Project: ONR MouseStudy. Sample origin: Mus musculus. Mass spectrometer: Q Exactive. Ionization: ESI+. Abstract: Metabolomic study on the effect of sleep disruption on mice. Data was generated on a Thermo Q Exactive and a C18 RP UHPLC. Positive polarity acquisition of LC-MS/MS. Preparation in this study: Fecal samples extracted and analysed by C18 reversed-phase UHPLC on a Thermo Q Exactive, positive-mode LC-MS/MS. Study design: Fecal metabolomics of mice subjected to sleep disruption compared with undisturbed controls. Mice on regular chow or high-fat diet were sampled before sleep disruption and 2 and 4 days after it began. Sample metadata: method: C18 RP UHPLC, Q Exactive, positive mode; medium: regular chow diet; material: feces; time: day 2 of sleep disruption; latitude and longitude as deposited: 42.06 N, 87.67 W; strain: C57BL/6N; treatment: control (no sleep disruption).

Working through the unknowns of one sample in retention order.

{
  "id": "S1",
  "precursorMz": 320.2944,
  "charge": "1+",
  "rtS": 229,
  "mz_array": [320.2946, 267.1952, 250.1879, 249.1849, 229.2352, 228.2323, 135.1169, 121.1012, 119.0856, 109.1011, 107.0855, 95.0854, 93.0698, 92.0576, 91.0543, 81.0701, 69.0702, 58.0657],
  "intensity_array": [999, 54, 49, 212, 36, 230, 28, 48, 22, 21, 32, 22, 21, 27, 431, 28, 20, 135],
  "label": ["C21H38NO+ (precursor)", "", "", "", "", "C14H30NO+", "C10H15+", "", "C9H11+", "C8H13+", "C8H11+", "C7H11+", "C7H9+", "", "C7H7+", "C6H9+", "C5H9+", "C3H8N+"]
}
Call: [M]+ of C21H38NO; probably benzyl-(12-hydroxydodecyl)-dimethylazanium, C[N+](C)(CCCCCCCCCCCCO)Cc1ccccc1 or a near isomer. Likely class: Benzene and substituted derivatives. Confidence 0.74.
Chance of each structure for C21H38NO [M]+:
  benzyl-(12-hydroxydodecyl)-dimethylazanium, C[N+](C)(CCCCCCCCCCCCO)Cc1ccccc1, p=0.74
  none of these, p=0.26

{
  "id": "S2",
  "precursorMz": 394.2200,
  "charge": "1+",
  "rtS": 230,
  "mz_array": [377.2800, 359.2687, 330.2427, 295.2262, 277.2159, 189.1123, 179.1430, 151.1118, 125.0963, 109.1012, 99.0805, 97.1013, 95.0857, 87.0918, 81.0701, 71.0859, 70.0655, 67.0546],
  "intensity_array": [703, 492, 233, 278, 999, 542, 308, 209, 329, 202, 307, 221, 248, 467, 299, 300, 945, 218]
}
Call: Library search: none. No confident formula. Small ions: 109.1012 C8H13+, 97.1013 C7H13+, 95.0857 C7H11+, 87.0918 C4H11N2+, 81.0701 C6H9+, 71.0859 C5H11+, 70.0655 C4H8N+, 67.0546 C5H7+. Commonly read as 70.0655 (proline immonium), though other structures fit.

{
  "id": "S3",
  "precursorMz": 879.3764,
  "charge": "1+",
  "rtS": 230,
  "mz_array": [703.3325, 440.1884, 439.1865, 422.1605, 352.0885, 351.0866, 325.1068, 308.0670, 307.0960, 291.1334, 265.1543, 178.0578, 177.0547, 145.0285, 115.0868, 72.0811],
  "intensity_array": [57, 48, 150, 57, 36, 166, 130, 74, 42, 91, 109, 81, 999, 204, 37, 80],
  "label": ["", "", "C24H27N2O6+", "C24H24NO6+", "", "", "", "C16H10N3O4+", "", "C15H19N2O4+", "C14H21N2O3+", "", "C10H9O3+", "C9H5O2+", "", "C4H10N+"]
}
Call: C48H55N4O12+; most likely C48H54N4O12 as [M+H]+. No structure assigned. Confidence 0.88.

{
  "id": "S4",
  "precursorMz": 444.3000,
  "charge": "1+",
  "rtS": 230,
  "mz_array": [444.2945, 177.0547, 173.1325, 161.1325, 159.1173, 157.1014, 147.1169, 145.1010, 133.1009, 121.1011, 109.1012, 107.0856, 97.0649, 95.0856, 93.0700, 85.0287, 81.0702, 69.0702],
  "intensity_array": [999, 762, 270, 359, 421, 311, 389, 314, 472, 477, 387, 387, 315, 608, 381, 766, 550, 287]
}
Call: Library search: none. No confident formula. Small ions: 173.1325 C13H17+, 161.1325 C12H17+, 159.1173 C12H15+, 157.1014 C12H13+, 147.1169 C11H15+, 145.1010 C11H13+, 133.1009 C10H13+, 109.1012 C8H13+, 107.0856 C8H11+, 95.0856 C7H11+, 93.0700 C7H9+, 85.0287 C4H5O2+, 81.0702 C6H9+, 69.0702 C5H9+.

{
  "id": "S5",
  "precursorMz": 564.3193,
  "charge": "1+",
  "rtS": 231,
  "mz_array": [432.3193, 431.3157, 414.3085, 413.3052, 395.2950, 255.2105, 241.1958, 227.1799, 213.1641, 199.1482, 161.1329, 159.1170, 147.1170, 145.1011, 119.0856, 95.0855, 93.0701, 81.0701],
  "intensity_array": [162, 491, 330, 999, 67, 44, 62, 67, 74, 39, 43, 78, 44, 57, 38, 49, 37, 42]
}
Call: C27H50NO9S+; most likely C27H46O9S as [M+NH4]+. No structure assigned.

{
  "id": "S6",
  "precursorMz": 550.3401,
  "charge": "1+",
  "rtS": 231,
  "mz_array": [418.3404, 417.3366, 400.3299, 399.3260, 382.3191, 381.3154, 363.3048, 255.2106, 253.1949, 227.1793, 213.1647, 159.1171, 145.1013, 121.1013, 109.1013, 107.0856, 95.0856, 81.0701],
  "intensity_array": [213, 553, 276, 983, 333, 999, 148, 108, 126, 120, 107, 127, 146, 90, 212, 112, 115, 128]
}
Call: C27H52NO8S+; most likely C27H48O8S as [M+NH4]+. No structure assigned.

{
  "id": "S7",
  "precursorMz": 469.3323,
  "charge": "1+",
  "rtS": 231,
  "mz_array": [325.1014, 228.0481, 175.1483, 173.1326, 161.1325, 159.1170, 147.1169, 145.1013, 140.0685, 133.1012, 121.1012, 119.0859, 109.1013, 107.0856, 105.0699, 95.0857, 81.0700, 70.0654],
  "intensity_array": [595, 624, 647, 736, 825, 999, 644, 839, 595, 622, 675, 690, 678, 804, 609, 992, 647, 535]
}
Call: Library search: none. No confident formula. Small ions: 173.1326 C13H17+, 161.1325 C12H17+, 159.1170 C12H15+, 147.1169 C11H15+, 145.1013 C11H13+, 133.1012 C10H13+, 119.0859 C9H11+, 109.1013 C8H13+, 107.0856 C8H11+, 105.0699 C8H9+, 95.0857 C7H11+, 81.0700 C6H9+, 70.0654 C4H8N+. Commonly read as 70.0654 (proline immonium), though other structures fit.

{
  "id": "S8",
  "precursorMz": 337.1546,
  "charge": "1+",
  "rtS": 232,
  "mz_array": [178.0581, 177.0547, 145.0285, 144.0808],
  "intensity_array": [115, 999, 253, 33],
  "label": ["", "C10H9O3+ feruloyl acylium", "C9H5O2+", ""]
}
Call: [M+H]+ of C20H20N2O3, probably COc1cc(C=CC(=O)NCCc2c[nH]c3ccccc23)ccc1O. Confidence 0.76.
Chance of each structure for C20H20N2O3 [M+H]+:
  COc1cc(C=CC(=O)NCCc2c[nH]c3ccccc23)ccc1O, p=0.76
  none of these, p=0.24

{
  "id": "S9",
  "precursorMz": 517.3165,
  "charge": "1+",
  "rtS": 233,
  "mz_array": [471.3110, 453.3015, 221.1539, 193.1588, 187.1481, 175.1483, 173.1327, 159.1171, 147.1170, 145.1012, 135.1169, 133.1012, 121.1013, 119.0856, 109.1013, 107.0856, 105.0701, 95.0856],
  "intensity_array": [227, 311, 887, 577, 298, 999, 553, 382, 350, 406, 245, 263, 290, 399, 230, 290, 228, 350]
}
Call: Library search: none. No confident formula. Mass differences fit CH2O2 to 471.3110, CH2O2 + H2O to 453.3015. Small ions: 173.1327 C13H17+, 159.1171 C12H15+, 147.1170 C11H15+, 145.1012 C11H13+, 135.1169 C10H15+, 133.1012 C10H13+, 119.0856 C9H11+, 109.1013 C8H13+, 107.0856 C8H11+, 105.0701 C8H9+, 95.0856 C7H11+.

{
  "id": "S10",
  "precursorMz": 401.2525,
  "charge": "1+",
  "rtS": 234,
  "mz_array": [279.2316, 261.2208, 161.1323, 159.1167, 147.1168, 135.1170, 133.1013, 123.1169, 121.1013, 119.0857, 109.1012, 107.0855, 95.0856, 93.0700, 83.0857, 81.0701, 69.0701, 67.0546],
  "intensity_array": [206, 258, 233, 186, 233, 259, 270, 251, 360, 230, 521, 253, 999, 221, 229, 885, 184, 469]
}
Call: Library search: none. No confident formula. Small ions: 161.1323 C12H17+, 159.1167 C12H15+, 147.1168 C11H15+, 135.1170 C10H15+, 133.1013 C10H13+, 123.1169 C9H15+, 119.0857 C9H11+, 109.1012 C8H13+, 107.0855 C8H11+, 95.0856 C7H11+, 93.0700 C7H9+, 83.0857 C6H11+, 81.0701 C6H9+, 69.0701 C5H9+, 67.0546 C5H7+.

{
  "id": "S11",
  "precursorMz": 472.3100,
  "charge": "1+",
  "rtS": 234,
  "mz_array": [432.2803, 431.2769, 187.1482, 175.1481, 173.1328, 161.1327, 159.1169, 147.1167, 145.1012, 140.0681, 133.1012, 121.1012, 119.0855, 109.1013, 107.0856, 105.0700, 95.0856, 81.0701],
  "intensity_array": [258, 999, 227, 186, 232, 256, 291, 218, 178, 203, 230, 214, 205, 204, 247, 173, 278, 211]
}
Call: Best ion formula, uncertain: C29H43O5+. The selected precursor is its M+1 isotope peak. Confidence 0.52.

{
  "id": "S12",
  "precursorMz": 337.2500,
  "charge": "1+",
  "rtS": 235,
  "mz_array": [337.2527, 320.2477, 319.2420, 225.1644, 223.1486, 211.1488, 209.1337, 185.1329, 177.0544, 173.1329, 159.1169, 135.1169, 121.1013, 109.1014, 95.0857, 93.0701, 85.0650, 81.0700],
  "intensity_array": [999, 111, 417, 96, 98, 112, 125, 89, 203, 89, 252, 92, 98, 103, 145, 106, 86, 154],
  "label": ["C24H33O+ (precursor)", "", "C24H31+", "C17H21+", "C17H19+", "C16H19+", "C16H17+", "C14H17+", "", "C13H17+", "C12H15+", "C10H15+", "", "C8H13+", "C7H11+", "C7H9+", "C5H9O+", "C6H9+"]
}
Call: Best ion formula, uncertain: C24H33O+. A better scan would help confirm this. Confidence 0.72.

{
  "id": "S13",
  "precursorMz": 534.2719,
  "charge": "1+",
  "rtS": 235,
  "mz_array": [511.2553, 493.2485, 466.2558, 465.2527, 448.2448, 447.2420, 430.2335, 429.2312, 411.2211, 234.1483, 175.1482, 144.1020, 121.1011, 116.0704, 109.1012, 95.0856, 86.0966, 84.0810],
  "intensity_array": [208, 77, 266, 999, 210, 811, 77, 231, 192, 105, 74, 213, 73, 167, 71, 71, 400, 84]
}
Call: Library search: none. Candidate ion formulas, none certain: C25H44NO9S+, score 0.19. Small ions: 116.0704 C5H10NO2+, 109.1012 C8H13+, 95.0856 C7H11+, 86.0966 C5H12N+, 84.0810 C5H10N+. Commonly read as 86.0966 (leucine or isoleucine immonium), though other structures fit.

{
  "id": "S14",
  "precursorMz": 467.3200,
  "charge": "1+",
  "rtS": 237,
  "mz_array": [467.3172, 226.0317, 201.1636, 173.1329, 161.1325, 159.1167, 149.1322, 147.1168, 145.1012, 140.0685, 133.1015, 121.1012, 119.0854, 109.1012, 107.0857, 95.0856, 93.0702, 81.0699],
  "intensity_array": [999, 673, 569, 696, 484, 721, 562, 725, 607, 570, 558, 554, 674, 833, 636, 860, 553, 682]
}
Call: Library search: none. No confident formula. Small ions: 173.1329 C13H17+, 161.1325 C12H17+, 159.1167 C12H15+, 149.1322 C11H17+, 147.1168 C11H15+, 145.1012 C11H13+, 133.1015 C10H13+, 119.0854 C9H11+, 109.1012 C8H13+, 107.0857 C8H11+, 95.0856 C7H11+, 93.0702 C7H9+, 81.0699 C6H9+.

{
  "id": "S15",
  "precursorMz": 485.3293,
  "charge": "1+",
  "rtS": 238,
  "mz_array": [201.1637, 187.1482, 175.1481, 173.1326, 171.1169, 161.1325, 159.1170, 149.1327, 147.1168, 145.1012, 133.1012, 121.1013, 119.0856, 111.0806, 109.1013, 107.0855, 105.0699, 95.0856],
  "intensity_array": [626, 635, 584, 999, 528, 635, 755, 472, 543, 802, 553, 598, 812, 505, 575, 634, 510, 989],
  "label": ["C15H21+", "C14H19+", "C13H19+", "C13H17+", "C13H15+", "C12H17+", "C12H15+", "C11H17+", "C11H15+", "C11H13+", "C10H13+", "", "C9H11+", "C7H11O+", "C8H13+", "C8H11+", "C8H9+", "C7H11+"]
}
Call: C30H45O5+; most likely C30H44O5 as [M+H]+. No structure assigned. Likely class: Prenol lipids. Confidence 0.85.

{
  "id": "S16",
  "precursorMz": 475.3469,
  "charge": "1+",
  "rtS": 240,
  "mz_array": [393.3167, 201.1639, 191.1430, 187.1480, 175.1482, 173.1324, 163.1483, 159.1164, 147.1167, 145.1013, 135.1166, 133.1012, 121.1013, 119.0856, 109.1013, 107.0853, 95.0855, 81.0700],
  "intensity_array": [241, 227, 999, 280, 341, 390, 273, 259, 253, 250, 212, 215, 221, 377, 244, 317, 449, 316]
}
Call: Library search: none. Candidate ion formulas, none certain: C23H47N4O6+, score 0.10. Small ions: 173.1324 C13H17+, 163.1483 C12H19+, 159.1164 C12H15+, 147.1167 C11H15+, 145.1013 C11H13+, 135.1166 C10H15+, 133.1012 C10H13+, 119.0856 C9H11+, 109.1013 C8H13+, 107.0853 C8H11+, 95.0855 C7H11+, 81.0700 C6H9+.

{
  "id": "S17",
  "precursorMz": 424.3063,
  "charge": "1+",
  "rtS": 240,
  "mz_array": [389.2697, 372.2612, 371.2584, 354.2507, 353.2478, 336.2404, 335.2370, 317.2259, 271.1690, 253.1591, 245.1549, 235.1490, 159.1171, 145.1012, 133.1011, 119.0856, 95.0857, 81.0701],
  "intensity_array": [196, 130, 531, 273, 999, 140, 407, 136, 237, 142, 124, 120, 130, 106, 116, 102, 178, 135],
  "label": ["C24H37O4+", "", "C24H35O3+", "", "C24H33O2+", "", "C24H31O+", "", "", "", "", "", "C12H15+", "C11H13+", "C10H13+", "C9H11+", "C7H11+", "C6H9+"]
}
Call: [M+NH4]+ of C24H38O5; probably 3-alpha-7-beta-12-keto, CC(CCC(=O)O)C1CCC2C3C(O)CC4CC(O)CCC4(C)C3CC(=O)C12C or a near isomer. Likely class: Steroids and steroid derivatives. A better scan would help confirm this. Confidence 0.77.
Chance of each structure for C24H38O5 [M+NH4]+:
  3-alpha-7-beta-12-keto, CC(CCC(=O)O)C1CCC2C3C(O)CC4CC(O)CCC4(C)C3CC(=O)C12C, p=0.37
  CC(CCC(=O)O)C1CCC2C3OC(=O)CC4CC(O)CCC4(C)C3CCC12C, p=0.12
  3alpha,9alpha-Dihydroxy-11-oxo-5beta-cholan-24-oic Acid, CC(CCC(=O)O)C1CCC2C3CCC4CC(O)CCC4(C)C3(O)C(=O)CC12C, p=0.11
  3alpha,12beta-Dihydroxy-11-oxo-5beta-cholan-24-oic Acid, CC(CCC(=O)O)C1CCC2C3CCC4CC(O)CCC4(C)C3C(=O)C(O)C12C, p=0.08
  CC(CCC(=O)O)C1CCC2C3CCC4CC(O)CCC4(C)C3CC(=O)OC12C, p=0.06
  none of these, p=0.26

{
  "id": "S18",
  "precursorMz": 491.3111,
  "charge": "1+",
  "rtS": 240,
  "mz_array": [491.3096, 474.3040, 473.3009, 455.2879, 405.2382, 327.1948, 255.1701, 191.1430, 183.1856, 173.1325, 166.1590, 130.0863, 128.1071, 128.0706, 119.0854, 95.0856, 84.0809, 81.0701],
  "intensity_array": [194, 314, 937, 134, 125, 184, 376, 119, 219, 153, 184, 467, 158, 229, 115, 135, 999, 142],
  "label": ["C27H43N2O6+ (precursor)", "", "C27H41N2O5+", "C27H39N2O4+", "C22H33N2O5+", "C21H27O3+", "C13H23N2O3+", "C13H19O+", "C11H23N2+", "C13H17+", "C11H20N+", "C6H12NO2+", "C7H14NO+", "C6H10NO2+", "C9H11+", "C7H11+", "C5H10N+", "C6H9+"]
}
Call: Best ion formula, uncertain: C27H43N2O6+. Confidence 0.77.

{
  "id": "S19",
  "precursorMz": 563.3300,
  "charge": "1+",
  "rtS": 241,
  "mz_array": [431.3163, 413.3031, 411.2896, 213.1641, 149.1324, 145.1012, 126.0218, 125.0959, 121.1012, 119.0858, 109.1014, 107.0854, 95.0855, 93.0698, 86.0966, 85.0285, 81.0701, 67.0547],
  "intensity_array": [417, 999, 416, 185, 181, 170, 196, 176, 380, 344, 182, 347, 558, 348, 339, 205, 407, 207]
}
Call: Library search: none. No confident formula. Small ions: 149.1324 C11H17+, 145.1012 C11H13+, 119.0858 C9H11+, 109.1014 C8H13+, 107.0854 C8H11+, 95.0855 C7H11+, 93.0698 C7H9+, 86.0966 C5H12N+, 85.0285 C4H5O2+, 81.0701 C6H9+, 67.0547 C5H7+. Commonly read as 86.0966 (leucine or isoleucine immonium), though other structures fit.

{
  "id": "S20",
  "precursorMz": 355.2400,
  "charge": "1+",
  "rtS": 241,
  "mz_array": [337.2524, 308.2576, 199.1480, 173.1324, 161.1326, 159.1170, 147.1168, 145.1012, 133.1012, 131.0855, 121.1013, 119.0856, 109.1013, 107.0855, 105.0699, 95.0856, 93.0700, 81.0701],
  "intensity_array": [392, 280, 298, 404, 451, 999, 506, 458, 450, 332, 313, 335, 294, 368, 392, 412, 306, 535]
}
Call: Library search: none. No confident formula. Small ions: 173.1324 C13H17+, 161.1326 C12H17+, 159.1170 C12H15+, 147.1168 C11H15+, 145.1012 C11H13+, 133.1012 C10H13+, 131.0855 C10H11+, 119.0856 C9H11+, 109.1013 C8H13+, 107.0855 C8H11+, 105.0699 C8H9+, 95.0856 C7H11+, 93.0700 C7H9+, 81.0701 C6H9+.

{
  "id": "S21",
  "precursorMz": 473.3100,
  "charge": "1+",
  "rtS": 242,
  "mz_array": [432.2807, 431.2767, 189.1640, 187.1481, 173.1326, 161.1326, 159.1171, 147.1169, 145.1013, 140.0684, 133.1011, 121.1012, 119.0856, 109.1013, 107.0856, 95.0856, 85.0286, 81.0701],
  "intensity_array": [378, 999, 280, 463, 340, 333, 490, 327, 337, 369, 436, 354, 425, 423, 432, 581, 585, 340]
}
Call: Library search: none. No confident formula. Small ions: 173.1326 C13H17+, 161.1326 C12H17+, 159.1171 C12H15+, 147.1169 C11H15+, 145.1013 C11H13+, 133.1011 C10H13+, 119.0856 C9H11+, 109.1013 C8H13+, 107.0856 C8H11+, 95.0856 C7H11+, 85.0286 C4H5O2+, 81.0701 C6H9+.

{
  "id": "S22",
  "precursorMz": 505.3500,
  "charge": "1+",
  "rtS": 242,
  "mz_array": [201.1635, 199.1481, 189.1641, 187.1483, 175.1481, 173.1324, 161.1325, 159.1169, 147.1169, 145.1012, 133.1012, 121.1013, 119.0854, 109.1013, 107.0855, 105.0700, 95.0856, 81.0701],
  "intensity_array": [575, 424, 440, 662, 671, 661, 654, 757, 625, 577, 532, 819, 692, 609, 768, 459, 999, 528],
  "label": ["C15H21+", "C15H19+", "C14H21+", "C14H19+", "C13H19+", "C13H17+", "C12H17+", "C12H15+", "C11H15+", "C11H13+", "C10H13+", "", "C9H11+", "C8H13+", "C8H11+", "C8H9+", "C7H11+", "C6H9+"]
}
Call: C30H49O6+; most likely C30H48O6 as [M+H]+. No structure assigned. Confidence 0.81.

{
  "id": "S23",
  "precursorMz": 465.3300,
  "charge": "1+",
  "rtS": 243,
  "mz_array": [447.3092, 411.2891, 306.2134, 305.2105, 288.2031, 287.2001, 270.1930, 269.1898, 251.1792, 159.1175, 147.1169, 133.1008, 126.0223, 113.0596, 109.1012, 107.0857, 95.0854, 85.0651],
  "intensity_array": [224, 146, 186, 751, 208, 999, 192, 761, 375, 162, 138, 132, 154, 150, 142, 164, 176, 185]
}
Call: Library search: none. No confident formula. Small ions: 159.1175 C12H15+, 147.1169 C11H15+, 133.1008 C10H13+, 109.1012 C8H13+, 107.0857 C8H11+, 95.0854 C7H11+.

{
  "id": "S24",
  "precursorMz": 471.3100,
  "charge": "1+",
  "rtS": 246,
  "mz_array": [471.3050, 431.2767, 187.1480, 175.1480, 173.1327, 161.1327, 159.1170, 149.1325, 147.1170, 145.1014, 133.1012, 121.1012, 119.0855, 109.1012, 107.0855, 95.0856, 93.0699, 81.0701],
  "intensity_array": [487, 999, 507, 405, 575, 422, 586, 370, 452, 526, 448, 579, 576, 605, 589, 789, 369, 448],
  "label": ["C27H44NaO5+ (precursor)", "", "C14H19+", "C13H19+", "C13H17+", "C12H17+", "C12H15+", "C11H17+", "C11H15+", "C11H13+", "C10H13+", "", "C9H11+", "C8H13+", "C8H11+", "C7H11+", "C7H9+", "C6H9+"]
}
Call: Best ion formula, uncertain: C27H44NaO5+. Confidence 0.50.
Chance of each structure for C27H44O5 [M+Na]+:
  C=CCC1C(O)C2C(CC(O)C3(C)C(C(C)CCC(=O)O)CCC23)C2(C)CCC(O)CC12, p=0.10
  C=CCOC(=O)CCC(C)C1CCC2C3C(O)CC4CC(O)CCC4(C)C3CC(O)C12C, p=0.03
  none of these, p=0.87

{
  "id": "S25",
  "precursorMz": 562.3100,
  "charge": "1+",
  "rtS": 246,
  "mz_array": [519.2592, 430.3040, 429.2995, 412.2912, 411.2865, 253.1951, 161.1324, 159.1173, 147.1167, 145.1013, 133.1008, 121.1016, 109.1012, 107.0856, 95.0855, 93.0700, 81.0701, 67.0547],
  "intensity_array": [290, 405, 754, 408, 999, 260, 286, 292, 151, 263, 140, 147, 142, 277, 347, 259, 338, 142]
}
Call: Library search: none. No confident formula. Small ions: 161.1324 C12H17+, 159.1173 C12H15+, 147.1167 C11H15+, 145.1013 C11H13+, 133.1008 C10H13+, 109.1012 C8H13+, 107.0856 C8H11+, 95.0855 C7H11+, 93.0700 C7H9+, 81.0701 C6H9+, 67.0547 C5H7+.
